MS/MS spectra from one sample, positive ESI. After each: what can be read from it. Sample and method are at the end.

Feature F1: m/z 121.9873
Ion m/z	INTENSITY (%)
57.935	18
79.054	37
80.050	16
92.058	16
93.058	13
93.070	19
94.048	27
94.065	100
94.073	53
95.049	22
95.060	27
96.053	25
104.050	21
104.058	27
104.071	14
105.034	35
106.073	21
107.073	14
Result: No formula scored well. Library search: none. Eluted at 164 s.

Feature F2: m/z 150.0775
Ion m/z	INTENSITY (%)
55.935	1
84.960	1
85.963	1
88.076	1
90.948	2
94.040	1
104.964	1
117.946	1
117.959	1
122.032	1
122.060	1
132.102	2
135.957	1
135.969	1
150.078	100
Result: Ion formula probably C6H8N5+. Eluted at 165 s.

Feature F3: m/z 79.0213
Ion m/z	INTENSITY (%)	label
61.011	22	C2H5S+ loss of H2O
62.019	6
62.990	2
63.998	64
79.021	100	precursor
Result: C2H6OS, seen as [M+H]+; assigned to Dimethyl sulfoxide, C[S+](C)[O-]. Eluted at 166 s.
Candidates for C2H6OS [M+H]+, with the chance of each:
Dimethyl sulfoxide, C[S+](C)[O-]: 90%
not listed: 10%

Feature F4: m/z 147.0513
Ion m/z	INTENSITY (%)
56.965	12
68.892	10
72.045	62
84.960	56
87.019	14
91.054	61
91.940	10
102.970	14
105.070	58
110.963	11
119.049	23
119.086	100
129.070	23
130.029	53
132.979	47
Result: Small ions: 72.045 C3H6NO+. No formula scored well. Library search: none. Eluted at 166 s.

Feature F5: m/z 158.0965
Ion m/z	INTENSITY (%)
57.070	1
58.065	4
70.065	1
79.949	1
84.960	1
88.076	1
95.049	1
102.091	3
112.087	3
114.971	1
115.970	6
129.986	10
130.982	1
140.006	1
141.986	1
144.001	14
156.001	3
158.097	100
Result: No formula scored well. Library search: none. Eluted at 167 s.

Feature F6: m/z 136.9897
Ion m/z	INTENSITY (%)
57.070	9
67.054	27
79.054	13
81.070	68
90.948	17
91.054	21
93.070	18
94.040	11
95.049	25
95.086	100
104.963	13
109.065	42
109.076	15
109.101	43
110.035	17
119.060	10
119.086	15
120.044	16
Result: Mass differences fit CH4O to 104.963, C2H6O to 90.948. No formula scored well. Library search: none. Eluted at 167 s.

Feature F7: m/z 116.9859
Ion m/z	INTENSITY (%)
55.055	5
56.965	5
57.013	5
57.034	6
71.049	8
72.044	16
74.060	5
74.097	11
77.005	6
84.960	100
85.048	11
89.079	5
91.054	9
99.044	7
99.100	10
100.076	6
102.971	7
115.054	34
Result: Likely calcium adduct ion: CaC2H5O3+. Eluted at 168 s.

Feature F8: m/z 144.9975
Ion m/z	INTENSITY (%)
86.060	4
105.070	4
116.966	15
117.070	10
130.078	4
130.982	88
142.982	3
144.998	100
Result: Reads as inorganic or metal-containing ion. Eluted at 169 s.

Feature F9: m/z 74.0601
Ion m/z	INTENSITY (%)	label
56.050	59	C3H6N+ loss of H2O
57.034	15	C3H5O+ loss of NH3
57.070	9
74.060	100	precursor
Result: Ion C3H8NO+, likely [M+H]+ of C3H7NO; structure open. Eluted at 169 s.
Candidates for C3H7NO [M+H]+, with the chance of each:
Aminoacetone, CC(=O)CN: 51%
not listed: 49%

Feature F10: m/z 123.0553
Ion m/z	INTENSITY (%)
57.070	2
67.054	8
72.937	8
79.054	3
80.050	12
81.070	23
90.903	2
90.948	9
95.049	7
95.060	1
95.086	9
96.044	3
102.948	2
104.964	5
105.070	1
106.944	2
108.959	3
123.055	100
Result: Composition C6H7N2O+; not identified further. Eluted at 170 s.

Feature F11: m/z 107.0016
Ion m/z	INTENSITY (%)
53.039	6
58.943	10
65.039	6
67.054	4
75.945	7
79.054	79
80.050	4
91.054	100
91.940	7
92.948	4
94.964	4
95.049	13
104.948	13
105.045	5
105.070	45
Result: No formula scored well. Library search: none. Eluted at 170 s.

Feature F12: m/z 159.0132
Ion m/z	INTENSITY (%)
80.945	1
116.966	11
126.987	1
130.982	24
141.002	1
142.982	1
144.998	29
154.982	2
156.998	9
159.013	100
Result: Mass differences fit C2H4 to 130.982, C3H6 to 116.966. No formula scored well. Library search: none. Eluted at 170 s.

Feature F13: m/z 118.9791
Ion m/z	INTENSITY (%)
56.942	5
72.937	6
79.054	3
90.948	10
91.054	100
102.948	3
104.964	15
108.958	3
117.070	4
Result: Mass differences fit C2H4 to 90.948. No formula scored well. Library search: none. Eluted at 170 s.

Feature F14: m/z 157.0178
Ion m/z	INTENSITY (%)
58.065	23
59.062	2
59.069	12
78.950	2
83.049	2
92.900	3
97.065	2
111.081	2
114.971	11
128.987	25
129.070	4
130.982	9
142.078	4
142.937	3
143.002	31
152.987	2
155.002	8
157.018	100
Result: Mass differences fit C2H4 to 128.987, C3H6 to 114.971. Small ions: 83.049 C5H7O+. No formula scored well. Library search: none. Eluted at 171 s.

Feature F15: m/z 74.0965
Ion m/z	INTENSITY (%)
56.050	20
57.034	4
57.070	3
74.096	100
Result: Ion formula probably C4H12N+. Possibly formed in the source. Eluted at 172 s.

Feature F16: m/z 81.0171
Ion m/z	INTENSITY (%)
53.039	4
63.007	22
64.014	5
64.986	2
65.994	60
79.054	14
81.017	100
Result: Mass differences fit H2O to 63.007. No formula scored well. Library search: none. Eluted at 172 s.

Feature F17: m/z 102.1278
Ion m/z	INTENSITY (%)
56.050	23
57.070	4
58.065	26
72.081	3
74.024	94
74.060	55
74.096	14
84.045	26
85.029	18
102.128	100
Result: Ion C6H16N+, likely [M+H]+ of C6H15N; structure open. Eluted at 172 s.

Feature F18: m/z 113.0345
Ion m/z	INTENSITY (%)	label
57.034	1	C3H5O+ loss of CN2O
62.929	1
67.054	3
69.034	6
70.029	26	C3H4NO+ loss of HNCO
71.049	2
85.029	1
85.065	1
95.024	2	C4H3N2O+ loss of H2O
95.049	3
95.086	1
96.008	13	C4H2NO2+ loss of NH3
113.035	100	precursor
Result: [M+H]+ of C4H4N2O2, probably Uracil, O=c1cc[nH]c(=O)[nH]1. Eluted at 172 s.
Candidates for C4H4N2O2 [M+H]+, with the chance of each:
Uracil, O=c1cc[nH]c(=O)[nH]1: 78%
not listed: 22%

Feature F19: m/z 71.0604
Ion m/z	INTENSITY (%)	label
53.002	3
54.034	75	C3H4N+ loss of NH3
56.965	3
71.061	100	precursor
Result: [M+H]+ of C3H6N2; a weak lead is Aminopropionitrile, N#CCCN or something close to it. Eluted at 172 s.
Candidates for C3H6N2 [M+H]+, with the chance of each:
Aminopropionitrile, N#CCCN: 47%
not listed: 53%

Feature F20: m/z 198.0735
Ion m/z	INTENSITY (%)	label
57.070	14	C4H9+
67.054	19	C5H7+
83.086	8	C6H11+
85.065	100	C5H9O+
86.035	31
89.891	8
113.034	8
136.022	9
140.073	35
152.071	9
156.040	9
170.117	9
179.994	11
180.064	33	C7H11NNaO3+ loss of H2O
180.102	16
180.111	8
184.009	10
198.077	34
Result: Ion formula probably C7H13NNaO4+. Eluted at 173 s.

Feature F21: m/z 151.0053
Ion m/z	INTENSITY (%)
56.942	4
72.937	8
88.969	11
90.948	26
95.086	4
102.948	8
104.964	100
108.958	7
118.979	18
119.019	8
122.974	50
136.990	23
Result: Reads as inorganic or metal-containing ion. Eluted at 174 s.

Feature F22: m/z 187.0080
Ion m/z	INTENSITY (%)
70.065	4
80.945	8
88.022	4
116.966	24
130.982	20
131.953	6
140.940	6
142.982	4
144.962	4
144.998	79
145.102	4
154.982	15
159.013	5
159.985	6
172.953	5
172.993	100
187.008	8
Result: Mass differences fit CH4O to 154.982, C2H2O to 144.998. No formula scored well. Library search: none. Eluted at 175 s.

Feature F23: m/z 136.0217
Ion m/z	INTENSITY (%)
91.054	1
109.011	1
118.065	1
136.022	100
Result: Composition C7H6NS+; not identified further. Eluted at 175 s.

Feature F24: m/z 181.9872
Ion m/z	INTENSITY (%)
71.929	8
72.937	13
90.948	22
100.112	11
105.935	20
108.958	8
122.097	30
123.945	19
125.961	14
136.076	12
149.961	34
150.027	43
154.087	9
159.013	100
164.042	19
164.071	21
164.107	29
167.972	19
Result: Reads as inorganic or metal-containing ion. A better scan would help confirm this. Eluted at 176 s.

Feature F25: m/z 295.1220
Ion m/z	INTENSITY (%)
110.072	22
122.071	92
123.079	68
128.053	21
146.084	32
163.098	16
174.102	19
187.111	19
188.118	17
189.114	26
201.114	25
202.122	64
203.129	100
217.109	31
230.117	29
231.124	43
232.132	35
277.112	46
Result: Mass differences fit H2O to 277.112. Tentative formulas, best first: C13H19N4O2S+ (100% of fragment height). If right, neutral C13H18N4O2S, [M+H]+. Assuming C13H19N4O2S+: fragments: 277.112 C13H17N4OS+, 231.124 C12H15N4O+, 217.109 C11H13N4O+, 203.129 C11H15N4+, 201.114 C11H13N4+, 189.114 C10H13N4+, 188.118 C11H14N3+, 174.102 C10H12N3+, 163.098 C8H11N4+, 128.053 C6H10NS+, 122.071 C6H8N3+, 110.072 C5H8N3+. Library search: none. Eluted at 176 s.

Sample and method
Instrument: Q Exactive HF
Material: river surface water
Extract: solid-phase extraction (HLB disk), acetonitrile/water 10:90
Method: LC-HRMS Q Exactive HF, positive mode
Setting: river, Luxembourg monitoring
Study: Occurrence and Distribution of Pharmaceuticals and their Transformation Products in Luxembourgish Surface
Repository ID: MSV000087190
